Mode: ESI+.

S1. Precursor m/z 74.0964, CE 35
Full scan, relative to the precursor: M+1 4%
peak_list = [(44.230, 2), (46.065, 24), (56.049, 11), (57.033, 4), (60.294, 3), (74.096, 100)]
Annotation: Ion formula C4H12N+; adduct and structure open. Estimated probability 1.00. Observed at 8.4 min.
Peak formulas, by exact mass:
74.096 C4H12N+ precursor
46.065 C2H8N+ loss of C2H4

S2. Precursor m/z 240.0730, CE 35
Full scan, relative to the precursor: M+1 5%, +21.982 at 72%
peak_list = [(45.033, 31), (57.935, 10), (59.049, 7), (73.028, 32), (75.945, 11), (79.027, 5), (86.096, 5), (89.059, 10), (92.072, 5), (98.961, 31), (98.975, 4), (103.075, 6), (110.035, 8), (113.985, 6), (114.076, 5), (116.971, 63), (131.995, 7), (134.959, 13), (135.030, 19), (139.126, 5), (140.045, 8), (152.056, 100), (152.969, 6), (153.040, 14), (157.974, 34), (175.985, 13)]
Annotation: Tentatively 9-Carboxymethoxymethylguanine, Nc1nc2c(ncn2COCC(=O)O)c(=O)[nH]1 (C8H9N5O4, [M+H]+). Class: Imidazopyrimidines. Estimated probability 0.62. Observed at 8.5 min.
Peak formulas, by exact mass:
153.040 C5H5N4O2+ loss of C3H5NO2
152.056 C5H6N5O+ loss of C3H4O3
140.045 C5H6N3O2+ loss of C3H4N2O2
135.030 C5H3N4O+ loss of C3H7NO3
110.035 C4H4N3O+ loss of C4H6N2O3
73.028 C3H5O2+ loss of C5H5N5O2
59.049 C3H7O+ loss of C5H3N5O3
45.033 C2H5O+ loss of C6H5N5O3
Chance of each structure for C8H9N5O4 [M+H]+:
9-Carboxymethoxymethylguanine, Nc1nc2c(ncn2COCC(=O)O)c(=O)[nH]1: 62%
not listed: 38%

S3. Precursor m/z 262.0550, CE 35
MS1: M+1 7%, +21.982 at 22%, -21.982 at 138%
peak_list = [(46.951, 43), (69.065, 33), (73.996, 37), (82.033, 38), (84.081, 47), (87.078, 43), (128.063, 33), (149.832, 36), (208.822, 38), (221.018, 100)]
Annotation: Ion formula C8H9N5NaO4+; adduct and structure open. Another ion of the same compound would help confirm this. Some main peaks are unassigned, so the spectrum may be mixed. Observed at 8.5 min.

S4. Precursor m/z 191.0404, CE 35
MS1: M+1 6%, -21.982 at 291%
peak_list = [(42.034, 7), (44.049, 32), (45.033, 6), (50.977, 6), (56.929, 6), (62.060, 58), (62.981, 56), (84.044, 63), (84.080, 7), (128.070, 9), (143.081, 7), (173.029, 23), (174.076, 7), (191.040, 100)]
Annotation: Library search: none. No formula scored well. Mass differences fit H2O to 173.029. By mass alone: 84.044 C4H6NO+. Commonly read as 84.044 (glutamate or glutamine fragment), though other structures fit. Observed at 8.5 min.

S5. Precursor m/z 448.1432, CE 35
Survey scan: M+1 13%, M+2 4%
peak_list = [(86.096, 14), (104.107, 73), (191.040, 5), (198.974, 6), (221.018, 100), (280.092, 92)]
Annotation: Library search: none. No formula scored well. By mass alone: 104.107 C5H14NO+, 86.096 C5H12N+. Commonly read as 104.107 (choline), though other structures fit. Observed at 8.5 min.

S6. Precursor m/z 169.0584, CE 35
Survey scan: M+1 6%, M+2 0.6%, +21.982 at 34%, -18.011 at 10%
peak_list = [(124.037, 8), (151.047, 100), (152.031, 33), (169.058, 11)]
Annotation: Likely Glutamine, NC(=O)CCC(N)C(=O)O (C5H10N2O3, [M+Na]+). Class: Carboxylic acids and derivatives. Estimated probability 0.81. Observed at 8.5 min.
Peak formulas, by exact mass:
169.058 C5H10N2NaO3+ precursor
152.031 C5H7NNaO3+ loss of NH3
151.047 C5H8N2NaO2+ loss of H2O
124.037 C4H7NNaO2+ loss of CH3NO
Chance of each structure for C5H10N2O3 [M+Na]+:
Glutamine, NC(=O)CCC(N)C(=O)O: 81%
not listed: 19%

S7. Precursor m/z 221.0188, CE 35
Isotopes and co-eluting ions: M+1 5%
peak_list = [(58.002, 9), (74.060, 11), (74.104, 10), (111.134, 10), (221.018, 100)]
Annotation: Ion formula C5H11NaO6P+; adduct and structure open. May be an in-source fragment. Observed at 8.5 min.

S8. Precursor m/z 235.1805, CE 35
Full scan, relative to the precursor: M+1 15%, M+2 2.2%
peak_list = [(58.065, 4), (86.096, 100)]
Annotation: Ion C14H23N2O+, likely [M+H]+ of C14H22N2O; structure open. Estimated probability 0.99. Observed at 8.5 min.
Peak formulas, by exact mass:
86.096 C5H12N+ loss of C9H11NO

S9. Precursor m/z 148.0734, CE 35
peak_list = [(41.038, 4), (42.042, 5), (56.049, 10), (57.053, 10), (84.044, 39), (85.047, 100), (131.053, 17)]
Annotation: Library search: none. No formula scored well. By mass alone: 84.044 C4H6NO+, 56.049 C3H6N+. Commonly read as 84.044 (glutamate or glutamine fragment), though other structures fit. The spectrum may be mixed. Observed at 8.5 min.

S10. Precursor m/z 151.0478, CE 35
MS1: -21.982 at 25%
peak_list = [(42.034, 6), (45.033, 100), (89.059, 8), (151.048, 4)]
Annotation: Tentative composition C5H8N2NaO2+. Another ion of the same compound would help confirm this. Estimated probability 0.76. Observed at 8.5 min.
Peak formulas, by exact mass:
151.048 C5H8N2NaO2+ precursor
45.033 C2H5O+ loss of C3H3N2NaO
42.034 C2H4N+ loss of C3H4NNaO2

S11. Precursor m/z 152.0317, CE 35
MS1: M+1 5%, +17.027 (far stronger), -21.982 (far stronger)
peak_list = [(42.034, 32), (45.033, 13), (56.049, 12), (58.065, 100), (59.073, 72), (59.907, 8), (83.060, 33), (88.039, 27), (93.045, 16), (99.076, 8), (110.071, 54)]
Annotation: Tentative composition C5H7NNaO3+. Another ion of the same compound would help confirm this. Some main peaks are unassigned, so the spectrum may be mixed. Observed at 8.5 min.

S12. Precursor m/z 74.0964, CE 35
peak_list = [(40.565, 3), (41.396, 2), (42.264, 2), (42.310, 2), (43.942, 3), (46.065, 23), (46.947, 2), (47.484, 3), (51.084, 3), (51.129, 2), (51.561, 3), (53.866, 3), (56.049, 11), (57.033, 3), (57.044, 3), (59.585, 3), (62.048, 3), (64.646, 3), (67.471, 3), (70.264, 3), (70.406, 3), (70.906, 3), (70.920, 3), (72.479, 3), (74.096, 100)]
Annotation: Ion formula C4H12N+; adduct and structure open. This scan alone may not settle the call. Observed at 8.5 min.

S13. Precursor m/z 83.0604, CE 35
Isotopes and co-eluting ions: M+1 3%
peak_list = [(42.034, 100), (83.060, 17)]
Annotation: Ion formula C4H7N2+; adduct and structure open. May be an in-source fragment. Estimated probability 0.99. Observed at 8.5 min.
Peak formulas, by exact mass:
83.060 C4H7N2+ precursor
42.034 C2H4N+ loss of C2H3N

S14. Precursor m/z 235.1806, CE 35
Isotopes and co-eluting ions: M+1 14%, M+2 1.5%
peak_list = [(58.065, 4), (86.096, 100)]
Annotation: Ion C14H23N2O+, likely [M+H]+ of C14H22N2O; structure open. Estimated probability 0.99. Observed at 8.6 min.
Peak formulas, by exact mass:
86.096 C5H12N+ loss of C9H11NO

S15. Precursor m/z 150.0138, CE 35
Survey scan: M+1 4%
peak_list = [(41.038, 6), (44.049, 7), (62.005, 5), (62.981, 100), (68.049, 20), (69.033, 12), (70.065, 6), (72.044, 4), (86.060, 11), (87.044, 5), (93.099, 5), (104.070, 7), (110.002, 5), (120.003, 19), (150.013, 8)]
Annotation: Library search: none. No formula scored well. Mass differences fit CH2O to 120.003. Observed at 8.6 min.

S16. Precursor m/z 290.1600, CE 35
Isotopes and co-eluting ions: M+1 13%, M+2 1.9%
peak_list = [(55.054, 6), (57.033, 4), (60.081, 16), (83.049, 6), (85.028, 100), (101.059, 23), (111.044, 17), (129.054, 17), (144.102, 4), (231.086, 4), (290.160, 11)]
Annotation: A weak lead: CAR 6:1;O2, C13H23NO6, [M+H]+. Estimated probability 0.75. Observed at 8.6 min.
Peak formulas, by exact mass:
290.160 C13H24NO6+ precursor
129.054 C6H9O3+ loss of C7H15NO3
111.044 C6H7O2+ loss of C7H17NO4
101.059 C5H9O2+ loss of C8H15NO4
85.028 C4H5O2+
83.049 C5H7O+
60.081 C3H10N+
55.054 C4H7+

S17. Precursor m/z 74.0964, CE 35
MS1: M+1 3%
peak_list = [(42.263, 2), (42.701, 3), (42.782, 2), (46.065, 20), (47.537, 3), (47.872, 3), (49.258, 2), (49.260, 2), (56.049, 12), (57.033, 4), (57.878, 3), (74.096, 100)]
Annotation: Ion formula C4H12N+; adduct and structure open. Observed at 8.6 min.

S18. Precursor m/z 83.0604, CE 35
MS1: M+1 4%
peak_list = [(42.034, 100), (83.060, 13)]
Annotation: Ion formula C4H7N2+; adduct and structure open. Estimated probability 0.99. Observed at 8.6 min.
Peak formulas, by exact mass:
83.060 C4H7N2+ precursor
42.034 C2H4N+ loss of C2H3N

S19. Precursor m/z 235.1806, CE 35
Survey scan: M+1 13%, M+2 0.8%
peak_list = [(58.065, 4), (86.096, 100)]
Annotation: Ion C14H23N2O+, likely [M+H]+ of C14H22N2O; structure open. Estimated probability 0.99. Observed at 8.7 min.
Peak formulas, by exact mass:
86.096 C5H12N+ loss of C9H11NO

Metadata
Species: Homo sapiens
Mass spectrometer: Thermo Orbitrap Fusion Lumos Tribrid
Method: HILIC positive
Clinical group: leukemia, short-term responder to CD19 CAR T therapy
Material: bone marrow serum
Treatment: CD19 CAR T cell therapy
Time: day 28 after CAR T infusion
This injection: outcome: Short term responders
Dataset: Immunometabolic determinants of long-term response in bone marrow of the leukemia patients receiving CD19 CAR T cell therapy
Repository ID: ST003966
